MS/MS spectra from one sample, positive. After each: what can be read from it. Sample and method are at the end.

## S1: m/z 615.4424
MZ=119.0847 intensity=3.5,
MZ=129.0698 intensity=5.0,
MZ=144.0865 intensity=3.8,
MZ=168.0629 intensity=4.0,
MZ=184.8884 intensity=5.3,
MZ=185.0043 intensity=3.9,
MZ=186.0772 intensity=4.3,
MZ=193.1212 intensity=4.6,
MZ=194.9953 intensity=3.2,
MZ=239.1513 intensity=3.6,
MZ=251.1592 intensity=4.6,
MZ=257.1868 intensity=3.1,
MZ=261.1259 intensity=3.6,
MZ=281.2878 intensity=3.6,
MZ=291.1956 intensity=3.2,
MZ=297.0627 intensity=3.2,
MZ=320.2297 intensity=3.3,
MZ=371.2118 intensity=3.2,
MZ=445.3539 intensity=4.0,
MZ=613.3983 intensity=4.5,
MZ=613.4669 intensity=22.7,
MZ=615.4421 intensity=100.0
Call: Ion formula probably C32H64NaO9+. Another ion of the same compound would help confirm this. Elutes at 9.5 min.

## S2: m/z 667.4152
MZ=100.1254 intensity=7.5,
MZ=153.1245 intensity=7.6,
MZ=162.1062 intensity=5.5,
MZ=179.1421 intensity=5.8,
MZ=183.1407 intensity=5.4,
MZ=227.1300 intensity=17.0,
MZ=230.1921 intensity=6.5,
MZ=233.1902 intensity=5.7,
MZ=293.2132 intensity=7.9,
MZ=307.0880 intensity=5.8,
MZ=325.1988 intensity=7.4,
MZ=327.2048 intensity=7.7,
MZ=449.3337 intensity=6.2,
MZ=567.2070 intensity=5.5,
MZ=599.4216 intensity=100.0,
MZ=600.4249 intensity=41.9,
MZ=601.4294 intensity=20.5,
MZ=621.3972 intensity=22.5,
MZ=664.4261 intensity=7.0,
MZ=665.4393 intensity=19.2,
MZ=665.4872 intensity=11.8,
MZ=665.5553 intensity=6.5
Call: Ion formula probably C38H60NaO8+. A better scan would help confirm this. Much of the strong signal is not assigned to this ion. Elutes at 9.7 min.

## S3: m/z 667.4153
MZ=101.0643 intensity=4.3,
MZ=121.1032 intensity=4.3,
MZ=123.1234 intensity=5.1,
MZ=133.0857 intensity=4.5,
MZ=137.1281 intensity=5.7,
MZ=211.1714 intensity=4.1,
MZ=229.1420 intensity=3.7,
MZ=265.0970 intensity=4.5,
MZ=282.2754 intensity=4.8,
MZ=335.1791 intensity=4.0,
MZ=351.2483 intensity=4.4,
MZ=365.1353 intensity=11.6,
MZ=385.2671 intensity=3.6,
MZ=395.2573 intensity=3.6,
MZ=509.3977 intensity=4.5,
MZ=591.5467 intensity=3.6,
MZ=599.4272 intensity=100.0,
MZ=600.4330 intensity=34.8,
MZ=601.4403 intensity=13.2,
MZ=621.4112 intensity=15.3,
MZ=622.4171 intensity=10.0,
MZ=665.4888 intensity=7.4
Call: Ion formula probably C38H60NaO8+. A better scan would help confirm this. Elutes at 9.8 min.
Fragment ions: 622.4171 C37H59NaO6+•; 621.4112 C37H58NaO6+; 365.1353 C20H22NaO5+; 351.2483 C19H36NaO4+; 335.1791 C26H23+

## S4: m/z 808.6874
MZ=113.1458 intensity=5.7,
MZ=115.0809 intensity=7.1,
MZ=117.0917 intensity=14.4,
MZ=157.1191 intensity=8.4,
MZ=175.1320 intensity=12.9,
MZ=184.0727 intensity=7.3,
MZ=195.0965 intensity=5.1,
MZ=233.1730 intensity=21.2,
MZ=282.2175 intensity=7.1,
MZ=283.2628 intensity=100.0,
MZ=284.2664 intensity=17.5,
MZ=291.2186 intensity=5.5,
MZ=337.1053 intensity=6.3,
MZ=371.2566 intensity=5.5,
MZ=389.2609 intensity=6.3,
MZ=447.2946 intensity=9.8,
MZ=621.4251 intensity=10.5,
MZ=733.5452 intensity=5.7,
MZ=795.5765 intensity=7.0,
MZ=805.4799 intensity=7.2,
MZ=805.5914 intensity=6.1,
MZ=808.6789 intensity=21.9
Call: Tentatively CCCCCCCCCCCCCCCC(=O)OCCOCCOCCOCCOCCOCCOCCOCCOCCCCCCCCCCCCC or a related isomer (C45H90O10, [M+NH4]+). A better scan would help confirm this. Elutes at 9.9 min.
Fragment ions: 808.6789 C45H94NO10+ precursor; 371.2566 C24H35O3+; 283.2628 C18H35O2+; 233.1730 C12H25O4+; 175.1320 C9H19O3+
Possible structures for C45H90O10 [M+NH4]+ (probability): CCCCCCCCCCCCCCCC(=O)OCCOCCOCCOCCOCCOCCOCCOCCOCCCCCCCCCCCCC 0.67; something else 0.33

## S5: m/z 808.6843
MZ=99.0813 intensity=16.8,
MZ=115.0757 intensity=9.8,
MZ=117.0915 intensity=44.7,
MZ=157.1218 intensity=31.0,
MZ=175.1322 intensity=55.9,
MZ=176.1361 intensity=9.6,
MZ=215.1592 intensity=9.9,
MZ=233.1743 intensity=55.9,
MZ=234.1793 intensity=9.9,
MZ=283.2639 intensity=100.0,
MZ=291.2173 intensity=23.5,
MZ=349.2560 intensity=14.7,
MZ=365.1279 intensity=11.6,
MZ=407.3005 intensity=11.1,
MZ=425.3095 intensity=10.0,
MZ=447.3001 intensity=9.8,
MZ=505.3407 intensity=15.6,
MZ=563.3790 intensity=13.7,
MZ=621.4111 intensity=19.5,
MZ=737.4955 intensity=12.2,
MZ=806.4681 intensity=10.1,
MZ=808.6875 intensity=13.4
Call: Ion formula probably C45H94NO10+. A better scan would help confirm this. Elutes at 9.9 min.
Fragment ions: 808.6875 C45H94NO10+ precursor; 425.3095 C21H45O8+; 407.3005 C21H43O7+; 349.2560 C18H37O6+; 291.2173 C15H31O5+; 233.1743 C12H25O4+; 175.1322 C9H19O3+; 157.1218 C9H17O2+; 117.0915 C6H13O2+; 115.0757 C6H11O2+

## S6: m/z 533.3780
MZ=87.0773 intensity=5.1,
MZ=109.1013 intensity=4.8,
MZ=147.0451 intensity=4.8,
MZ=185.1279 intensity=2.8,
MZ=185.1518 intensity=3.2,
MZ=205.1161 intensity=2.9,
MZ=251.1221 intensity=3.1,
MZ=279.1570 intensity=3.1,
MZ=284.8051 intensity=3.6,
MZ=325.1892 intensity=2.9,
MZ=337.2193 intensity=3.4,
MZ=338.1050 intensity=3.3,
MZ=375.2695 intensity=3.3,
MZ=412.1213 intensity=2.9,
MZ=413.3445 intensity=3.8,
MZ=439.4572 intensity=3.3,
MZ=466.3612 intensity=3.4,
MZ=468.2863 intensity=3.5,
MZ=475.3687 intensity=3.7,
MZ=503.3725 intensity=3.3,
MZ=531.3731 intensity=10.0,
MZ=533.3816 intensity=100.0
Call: Ion formula probably C30H54NaO6+. Another ion of the same compound would help confirm this. Elutes at 10.0 min.

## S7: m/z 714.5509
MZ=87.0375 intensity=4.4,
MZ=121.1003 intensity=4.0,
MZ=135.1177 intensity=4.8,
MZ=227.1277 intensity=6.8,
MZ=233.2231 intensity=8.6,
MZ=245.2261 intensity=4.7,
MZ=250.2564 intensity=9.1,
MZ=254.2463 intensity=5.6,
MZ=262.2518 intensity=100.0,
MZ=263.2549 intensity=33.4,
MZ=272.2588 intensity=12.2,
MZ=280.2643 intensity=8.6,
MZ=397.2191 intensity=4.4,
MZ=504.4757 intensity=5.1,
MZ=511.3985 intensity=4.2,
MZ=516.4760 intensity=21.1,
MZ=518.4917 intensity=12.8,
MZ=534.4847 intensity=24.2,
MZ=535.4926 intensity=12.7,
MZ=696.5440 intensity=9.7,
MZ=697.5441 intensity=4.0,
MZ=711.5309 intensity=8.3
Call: Tentatively the lipid HexCer 34:2;O3 (C40H75NO9, [M+H]+). Elutes at 10.0 min.
Fragment ions: 534.4847 C34H64NO3+; 518.4917 C34H64NO2+; 516.4760 C34H62NO2+; 511.3985 C30H55O6+; 504.4757 C33H62NO2+; 272.2588 C16H34NO2+; 262.2518 C18H32N+; 254.2463 C16H32NO+; 245.2261 C18H29+; 227.1277 C12H19O4+; 121.1003 C9H13+

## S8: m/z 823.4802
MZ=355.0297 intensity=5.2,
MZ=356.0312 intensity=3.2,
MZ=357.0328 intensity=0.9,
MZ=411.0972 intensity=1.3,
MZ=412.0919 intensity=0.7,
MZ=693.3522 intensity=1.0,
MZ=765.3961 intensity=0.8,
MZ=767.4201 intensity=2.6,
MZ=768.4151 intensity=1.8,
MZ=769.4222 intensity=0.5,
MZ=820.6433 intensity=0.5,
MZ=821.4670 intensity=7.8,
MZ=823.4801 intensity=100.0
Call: Ion formula probably C42H72NaO14+. A better scan would help confirm this. Elutes at 10.1 min.

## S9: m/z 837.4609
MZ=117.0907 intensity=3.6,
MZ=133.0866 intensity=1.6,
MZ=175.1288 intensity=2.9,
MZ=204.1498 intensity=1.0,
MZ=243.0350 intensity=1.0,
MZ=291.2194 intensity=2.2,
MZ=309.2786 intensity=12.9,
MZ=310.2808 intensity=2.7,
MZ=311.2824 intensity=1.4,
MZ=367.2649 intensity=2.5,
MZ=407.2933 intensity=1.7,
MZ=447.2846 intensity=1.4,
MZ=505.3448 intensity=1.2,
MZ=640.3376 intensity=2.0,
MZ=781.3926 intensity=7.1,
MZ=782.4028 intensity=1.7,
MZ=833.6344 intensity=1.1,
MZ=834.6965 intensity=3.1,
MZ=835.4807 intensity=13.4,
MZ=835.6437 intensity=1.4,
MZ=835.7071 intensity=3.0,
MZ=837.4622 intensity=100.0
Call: By mass alone: 117.0907 C6H13O2+. No confident formula. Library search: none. Elutes at 10.1 min.

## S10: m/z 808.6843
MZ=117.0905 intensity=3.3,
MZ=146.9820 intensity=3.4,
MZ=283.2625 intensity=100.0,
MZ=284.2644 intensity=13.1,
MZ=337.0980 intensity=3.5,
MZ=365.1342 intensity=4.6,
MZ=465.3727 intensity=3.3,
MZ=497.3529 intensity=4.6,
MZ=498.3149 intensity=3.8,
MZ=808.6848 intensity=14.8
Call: Tentatively CCCCCCCCCCCCCCCC(=O)OCCOCCOCCOCCOCCOCCOCCOCCOCCCCCCCCCCCCC or a related isomer (C45H90O10, [M+NH4]+). A better scan would help confirm this. Elutes at 10.2 min.
Fragment ions: 808.6848 C45H94NO10+ precursor; 283.2625 C18H35O2+
Possible structures for C45H90O10 [M+NH4]+ (probability): CCCCCCCCCCCCCCCC(=O)OCCOCCOCCOCCOCCOCCOCCOCCOCCCCCCCCCCCCC 0.57; something else 0.43

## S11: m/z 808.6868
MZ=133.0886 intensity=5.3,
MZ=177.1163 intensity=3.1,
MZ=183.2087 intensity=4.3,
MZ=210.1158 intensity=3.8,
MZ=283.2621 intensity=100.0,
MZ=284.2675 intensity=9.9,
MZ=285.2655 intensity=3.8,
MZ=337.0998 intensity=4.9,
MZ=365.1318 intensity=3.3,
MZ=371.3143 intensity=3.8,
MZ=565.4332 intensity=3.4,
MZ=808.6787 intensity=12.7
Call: Ion formula probably C45H94NO10+. Elutes at 10.3 min.
Fragment ions: 808.6787 C45H94NO10+ precursor; 283.2621 C18H35O2+
Possible structures for C45H90O10 [M+NH4]+ (probability): CCCCCCCCCCCCCCCC(=O)OCCOCCOCCOCCOCCOCCOCCOCCOCCCCCCCCCCCCC 0.48; something else 0.52

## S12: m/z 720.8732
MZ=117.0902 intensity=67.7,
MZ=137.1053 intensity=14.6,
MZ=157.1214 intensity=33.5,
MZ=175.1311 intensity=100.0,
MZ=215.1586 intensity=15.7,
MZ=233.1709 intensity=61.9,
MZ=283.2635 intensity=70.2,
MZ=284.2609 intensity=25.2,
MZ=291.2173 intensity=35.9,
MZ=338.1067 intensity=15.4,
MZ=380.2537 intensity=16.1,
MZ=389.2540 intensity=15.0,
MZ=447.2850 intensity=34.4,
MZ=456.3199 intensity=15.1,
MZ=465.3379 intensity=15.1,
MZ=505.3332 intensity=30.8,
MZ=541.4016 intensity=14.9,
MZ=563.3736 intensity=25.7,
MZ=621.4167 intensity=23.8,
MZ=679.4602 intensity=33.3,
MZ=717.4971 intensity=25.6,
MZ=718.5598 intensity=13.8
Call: No confident formula. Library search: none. Elutes at 10.3 min.

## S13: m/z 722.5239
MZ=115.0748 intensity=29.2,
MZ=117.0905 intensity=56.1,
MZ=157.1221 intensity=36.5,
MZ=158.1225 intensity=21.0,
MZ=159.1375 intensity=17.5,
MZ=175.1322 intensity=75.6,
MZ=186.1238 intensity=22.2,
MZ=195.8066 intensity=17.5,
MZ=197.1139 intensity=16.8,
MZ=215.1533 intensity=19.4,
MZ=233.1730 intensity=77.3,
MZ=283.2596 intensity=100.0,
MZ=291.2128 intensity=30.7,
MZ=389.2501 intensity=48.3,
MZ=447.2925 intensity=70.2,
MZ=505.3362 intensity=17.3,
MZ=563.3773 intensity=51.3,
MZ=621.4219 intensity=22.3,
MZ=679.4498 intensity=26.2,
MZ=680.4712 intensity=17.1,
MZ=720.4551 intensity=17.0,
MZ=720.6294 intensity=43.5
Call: By mass alone: 159.1375 C9H19O2+, 157.1221 C9H17O2+. No confident formula. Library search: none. Elutes at 10.3 min.

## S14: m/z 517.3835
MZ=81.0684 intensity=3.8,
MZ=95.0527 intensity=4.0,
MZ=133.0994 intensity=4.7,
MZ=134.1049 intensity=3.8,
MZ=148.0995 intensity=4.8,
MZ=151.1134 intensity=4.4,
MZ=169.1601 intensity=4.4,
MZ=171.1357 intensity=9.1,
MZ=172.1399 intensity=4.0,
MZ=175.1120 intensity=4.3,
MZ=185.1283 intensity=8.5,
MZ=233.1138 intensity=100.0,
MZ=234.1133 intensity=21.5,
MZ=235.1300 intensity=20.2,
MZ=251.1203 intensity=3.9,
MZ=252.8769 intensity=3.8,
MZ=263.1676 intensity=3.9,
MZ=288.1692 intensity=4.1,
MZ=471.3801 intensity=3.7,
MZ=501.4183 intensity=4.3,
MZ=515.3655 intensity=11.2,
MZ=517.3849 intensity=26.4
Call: Ion formula probably C30H54NaO5+. Another ion of the same compound would help confirm this. Elutes at 10.3 min.
Fragment ions: 517.3849 C30H54NaO5+ precursor; 235.1300 C12H20NaO3+; 233.1138 C12H18NaO3+; 175.1120 C12H15O+

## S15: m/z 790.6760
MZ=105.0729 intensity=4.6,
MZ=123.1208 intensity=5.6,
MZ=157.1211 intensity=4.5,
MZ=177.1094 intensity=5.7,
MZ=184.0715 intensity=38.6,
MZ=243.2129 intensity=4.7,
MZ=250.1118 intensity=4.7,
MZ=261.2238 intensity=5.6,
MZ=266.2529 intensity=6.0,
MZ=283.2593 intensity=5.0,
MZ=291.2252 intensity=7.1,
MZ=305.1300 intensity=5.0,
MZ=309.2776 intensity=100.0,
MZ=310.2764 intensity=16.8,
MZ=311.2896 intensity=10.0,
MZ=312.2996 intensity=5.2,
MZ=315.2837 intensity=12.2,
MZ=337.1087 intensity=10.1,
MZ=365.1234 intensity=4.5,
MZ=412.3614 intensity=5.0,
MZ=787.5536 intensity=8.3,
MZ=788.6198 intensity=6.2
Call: Tentatively the lipid SM 39:1;O2 (C44H89N2O6P, [M+NH4]+). Elutes at 10.3 min.
Fragment ions: 312.2996 C18H38N3O+; 309.2776 C20H37O2+; 184.0715 C7H10N3O3+; 157.1211 C9H17O2+

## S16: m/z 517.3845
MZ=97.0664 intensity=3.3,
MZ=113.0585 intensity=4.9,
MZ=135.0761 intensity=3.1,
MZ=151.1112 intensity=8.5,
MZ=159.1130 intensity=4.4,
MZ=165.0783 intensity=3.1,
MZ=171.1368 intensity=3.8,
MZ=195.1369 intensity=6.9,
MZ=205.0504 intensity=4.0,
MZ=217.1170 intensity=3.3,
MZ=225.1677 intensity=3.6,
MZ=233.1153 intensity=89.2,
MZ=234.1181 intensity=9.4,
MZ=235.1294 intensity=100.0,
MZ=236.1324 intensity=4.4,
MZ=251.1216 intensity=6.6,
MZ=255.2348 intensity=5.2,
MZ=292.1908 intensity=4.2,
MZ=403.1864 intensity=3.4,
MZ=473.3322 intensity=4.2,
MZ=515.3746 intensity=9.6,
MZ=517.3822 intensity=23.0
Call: Ion formula probably C30H54NaO5+. Another ion of the same compound would help confirm this. Elutes at 10.3 min.
Fragment ions: 517.3822 C30H54NaO5+ precursor; 235.1294 C12H20NaO3+; 195.1369 C12H19O2+; 151.1112 C10H15O+; 113.0585 C6H9O2+

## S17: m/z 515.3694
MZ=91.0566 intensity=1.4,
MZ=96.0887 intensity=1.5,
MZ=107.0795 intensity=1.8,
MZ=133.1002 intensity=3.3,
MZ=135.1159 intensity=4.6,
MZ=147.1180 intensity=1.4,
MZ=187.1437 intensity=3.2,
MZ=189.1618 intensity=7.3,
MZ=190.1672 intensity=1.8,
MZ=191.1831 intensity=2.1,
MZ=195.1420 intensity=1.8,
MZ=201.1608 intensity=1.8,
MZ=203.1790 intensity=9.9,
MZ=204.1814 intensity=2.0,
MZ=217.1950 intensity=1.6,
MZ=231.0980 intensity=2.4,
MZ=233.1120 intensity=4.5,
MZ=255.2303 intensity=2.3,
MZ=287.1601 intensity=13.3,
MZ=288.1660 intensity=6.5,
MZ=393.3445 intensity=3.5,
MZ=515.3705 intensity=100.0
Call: Ion formula probably C30H52NaO5+. A better scan would help confirm this. Elutes at 10.5 min.
Fragment ions: 515.3705 C30H52NaO5+ precursor; 287.1601 C16H24NaO3+; 255.2303 C16H31O2+; 231.0980 C12H16NaO3+; 217.1950 C16H25+; 203.1790 C15H23+; 135.1159 C10H15+; 133.1002 C10H13+
Possible structures for C30H52O5 [M+Na]+ (probability): 2-[2-(2-phenylmethoxypropoxy)propoxy]propyl tetradecanoate, CCCCCCCCCCCCCC(=O)OCC(C)OCC(C)OCC(C)OCc1ccccc1 0.08; CCCCCCCCCCCCCC(=O)OC1CCC2(CO2)C(C2(C)OC2CC=C(C)C)C1OC (in silico) 0.08; something else 0.84

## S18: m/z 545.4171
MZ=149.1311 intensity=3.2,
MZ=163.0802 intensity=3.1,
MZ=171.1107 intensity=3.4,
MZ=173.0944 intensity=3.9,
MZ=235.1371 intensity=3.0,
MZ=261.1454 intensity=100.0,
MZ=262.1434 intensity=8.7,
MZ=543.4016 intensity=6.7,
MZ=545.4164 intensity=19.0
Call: Likely formula C32H58O5 ([M+Na]+, ion C32H58NaO5+). Elutes at 10.5 min.
Fragment ions: 545.4164 C32H58NaO5+ precursor; 261.1454 C14H22NaO3+
Possible structures for C32H58O5 [M+Na]+ (probability): CCCCCCCCCCCCCCCCCC(=O)OC1CCC(C)C23OC(C)C(CC(O)C12C)C3O (in silico) 0.04; CCCCCCCCCCCCCCCCCC(=O)OC1CCC(O)C2CC(=O)OC(C)CCCCC12 (in silico) 0.03; CCCCCCCCCCCCCCCCCOC1OC2OC3(C)CCC4C(C)CCC(C1C)C24OO3 (in silico) 0.03; something else 0.90

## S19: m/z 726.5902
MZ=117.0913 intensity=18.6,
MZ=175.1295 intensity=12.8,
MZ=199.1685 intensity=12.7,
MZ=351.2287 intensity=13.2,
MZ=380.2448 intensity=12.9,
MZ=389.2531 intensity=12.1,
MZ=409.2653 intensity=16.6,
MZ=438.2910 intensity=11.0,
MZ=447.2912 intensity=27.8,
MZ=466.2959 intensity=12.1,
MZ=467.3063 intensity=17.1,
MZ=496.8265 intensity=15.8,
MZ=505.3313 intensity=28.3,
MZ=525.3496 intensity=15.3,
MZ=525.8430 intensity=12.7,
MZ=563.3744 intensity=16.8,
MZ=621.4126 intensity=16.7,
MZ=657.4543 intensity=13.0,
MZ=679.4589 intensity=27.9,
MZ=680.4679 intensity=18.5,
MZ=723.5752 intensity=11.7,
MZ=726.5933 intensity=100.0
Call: By mass alone: 117.0913 C6H13O2+. No confident formula. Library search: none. Elutes at 10.6 min.

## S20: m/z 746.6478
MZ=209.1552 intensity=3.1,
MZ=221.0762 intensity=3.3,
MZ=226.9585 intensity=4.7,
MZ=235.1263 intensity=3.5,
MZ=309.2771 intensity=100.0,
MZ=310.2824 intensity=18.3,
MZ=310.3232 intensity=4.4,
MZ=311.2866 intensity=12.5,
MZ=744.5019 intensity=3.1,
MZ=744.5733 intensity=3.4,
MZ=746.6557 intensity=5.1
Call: Ion formula probably C43H88NO8+. Another ion of the same compound would help confirm this. Elutes at 10.6 min.
Fragment ions: 746.6557 C43H88NO8+ precursor; 309.2771 C20H37O2+

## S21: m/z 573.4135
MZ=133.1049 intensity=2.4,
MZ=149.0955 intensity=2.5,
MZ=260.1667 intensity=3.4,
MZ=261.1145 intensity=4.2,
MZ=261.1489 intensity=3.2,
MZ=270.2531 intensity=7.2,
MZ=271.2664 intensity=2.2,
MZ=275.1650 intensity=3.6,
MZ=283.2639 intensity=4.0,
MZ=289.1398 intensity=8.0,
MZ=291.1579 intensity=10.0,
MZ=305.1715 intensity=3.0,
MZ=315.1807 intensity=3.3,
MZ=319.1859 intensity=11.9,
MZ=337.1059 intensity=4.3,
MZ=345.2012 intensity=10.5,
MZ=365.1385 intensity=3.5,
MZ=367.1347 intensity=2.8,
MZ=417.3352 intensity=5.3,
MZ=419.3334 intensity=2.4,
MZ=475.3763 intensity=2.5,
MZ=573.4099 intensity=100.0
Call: Ion formula probably C33H58NaO6+. A better scan would help confirm this. Elutes at 10.6 min.
Fragment ions: 573.4099 C33H58NaO6+ precursor; 419.3334 C23H47O6+; 417.3352 C27H45O3+; 345.2012 C19H30NaO4+; 319.1859 C17H28NaO4+; 315.1807 C16H27O6+; 305.1715 C16H26NaO4+; 291.1579 C17H23O4+; 289.1398 C15H22NaO4+; 261.1489 C16H21O3+; 149.0955 C10H13O+

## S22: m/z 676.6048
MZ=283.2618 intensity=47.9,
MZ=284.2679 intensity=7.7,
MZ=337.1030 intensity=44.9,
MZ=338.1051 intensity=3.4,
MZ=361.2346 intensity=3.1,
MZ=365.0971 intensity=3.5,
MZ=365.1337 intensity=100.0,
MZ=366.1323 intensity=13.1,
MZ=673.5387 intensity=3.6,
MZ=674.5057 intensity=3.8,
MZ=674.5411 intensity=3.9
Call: Ion formula probably C39H82NO7+. Elutes at 10.7 min.

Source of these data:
Source: Homo sapiens
Instrument: maXis
Study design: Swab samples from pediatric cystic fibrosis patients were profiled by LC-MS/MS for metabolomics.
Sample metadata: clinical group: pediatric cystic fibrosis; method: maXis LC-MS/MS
Title: Pediatric CF samples
Repository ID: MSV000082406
